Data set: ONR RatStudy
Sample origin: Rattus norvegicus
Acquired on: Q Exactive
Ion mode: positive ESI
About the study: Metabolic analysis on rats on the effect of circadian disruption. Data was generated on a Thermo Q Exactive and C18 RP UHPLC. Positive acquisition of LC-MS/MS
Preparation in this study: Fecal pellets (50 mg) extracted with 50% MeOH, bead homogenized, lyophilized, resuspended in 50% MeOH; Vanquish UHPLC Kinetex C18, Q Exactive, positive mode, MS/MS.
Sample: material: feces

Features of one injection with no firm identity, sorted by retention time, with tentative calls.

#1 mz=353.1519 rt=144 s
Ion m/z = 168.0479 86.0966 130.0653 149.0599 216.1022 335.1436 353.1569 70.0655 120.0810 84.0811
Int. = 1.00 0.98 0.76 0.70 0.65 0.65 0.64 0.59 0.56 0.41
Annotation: Tentative formulas, best first: C17H25N2O4S+ (score 0.41, explains 92%). Small ions: 130.0653 C9H8N+, 120.0810 C8H10N+, 86.0966 C5H12N+, 84.0811 C5H10N+, 70.0655 C4H8N+.

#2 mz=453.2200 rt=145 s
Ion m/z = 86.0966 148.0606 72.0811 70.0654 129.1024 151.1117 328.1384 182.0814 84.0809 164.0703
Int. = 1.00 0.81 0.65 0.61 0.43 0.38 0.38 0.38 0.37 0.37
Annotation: Best ion formula, uncertain: C22H33N2O8+. This scan alone may not settle the call.
Assigned peaks: 70.0654 C4H8N+ | 72.0811 C4H10N+ | 84.0809 C5H10N+ | 86.0966 C5H12N+ | 129.1024 C6H13N2O+ | 148.0606 C5H10NO4+ | 151.1117 C10H15O+ | 164.0703 C9H10NO2+ | 182.0814 C9H12NO3+ | 328.1384 C15H22NO7+

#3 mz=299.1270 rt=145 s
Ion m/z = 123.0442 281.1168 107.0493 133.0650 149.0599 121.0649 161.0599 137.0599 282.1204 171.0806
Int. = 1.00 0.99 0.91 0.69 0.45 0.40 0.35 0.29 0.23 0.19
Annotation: C18H19O4+; most likely C18H18O4 as [M+H]+. No structure assigned.
Assigned peaks: 107.0493 C7H7O+ | 121.0649 C8H9O+ | 123.0442 C7H7O2+ | 133.0650 C9H9O+ | 137.0599 C8H9O2+ | 149.0599 C9H9O2+ | 161.0599 C10H9O2+ | 171.0806 C12H11O+ | 281.1168 C18H17O3+
Ranked candidates for C18H18O4 [M+H]+: Enterolactone, O=C1OCC(Cc2cccc(O)c2)C1Cc1cccc(O)c1 40% | something else 60%

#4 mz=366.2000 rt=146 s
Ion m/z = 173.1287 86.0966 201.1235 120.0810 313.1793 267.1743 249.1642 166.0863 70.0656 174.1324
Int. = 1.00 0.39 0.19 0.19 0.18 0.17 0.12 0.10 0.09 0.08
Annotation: [M+H]+ of C18H27N3O5; a weak lead is Ser-Leu-Phe, CC(C)CC(NC(=O)C(N)CO)C(=O)NC(Cc1ccccc1)C(=O)O or something close to it. Likely class: Polypeptides.
Assigned peaks: 70.0656 C4H8N+ | 86.0966 C5H12N+ | 120.0810 C8H10N+ | 166.0863 C9H12NO2+ | 173.1287 C8H17N2O2+ | 201.1235 C9H17N2O3+ | 267.1743 C17H21N3+• | 313.1793 C18H23N3O2+•
Ranked candidates for C18H27N3O5 [M+H]+: Ser-Ile-Phe, CCC(C)C(NC(=O)C(N)CO)C(=O)NC(Cc1ccccc1)C(=O)O 23% | Ser-Leu-Phe, CC(C)CC(NC(=O)C(N)CO)C(=O)NC(Cc1ccccc1)C(=O)O 13% | something else 64%

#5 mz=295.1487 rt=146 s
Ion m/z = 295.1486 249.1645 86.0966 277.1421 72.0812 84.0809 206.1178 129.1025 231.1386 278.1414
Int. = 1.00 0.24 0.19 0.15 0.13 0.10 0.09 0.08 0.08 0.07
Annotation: Small ions: 129.1025 C6H13N2O+, 86.0966 C5H12N+, 84.0809 C5H10N+, 72.0812 C4H10N+.

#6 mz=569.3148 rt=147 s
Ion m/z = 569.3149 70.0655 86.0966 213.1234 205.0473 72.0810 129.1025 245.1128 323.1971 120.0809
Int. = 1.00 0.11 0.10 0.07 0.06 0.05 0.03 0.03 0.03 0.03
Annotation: Small ions: 120.0809 C8H10N+, 86.0966 C5H12N+, 72.0810 C4H10N+, 70.0655 C4H8N+.

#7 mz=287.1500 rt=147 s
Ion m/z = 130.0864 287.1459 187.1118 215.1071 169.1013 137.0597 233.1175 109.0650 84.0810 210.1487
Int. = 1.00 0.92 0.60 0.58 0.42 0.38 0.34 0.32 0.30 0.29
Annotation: Tentative formulas, best first: C15H19N4O2+ (score 0.51, explains 91%). Top candidate: [M+H]+ of C15H18N4O2. Assuming C15H19N4O2+: fragment formulas: 187.1118 C13H15O+, 169.1013 C13H13+, 137.0597 C8H9O2+, 130.0864 C6H12NO2+, 109.0650 C7H9O+, 84.0810 C5H10N+.

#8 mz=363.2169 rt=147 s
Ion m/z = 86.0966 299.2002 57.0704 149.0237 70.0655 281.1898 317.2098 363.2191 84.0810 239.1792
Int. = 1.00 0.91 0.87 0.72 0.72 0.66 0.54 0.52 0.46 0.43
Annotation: Mass differences fit CH2O2 + H2O to 299.2002. Small ions: 86.0966 C5H12N+, 84.0810 C5H10N+, 70.0655 C4H8N+, 57.0704 C4H9+.
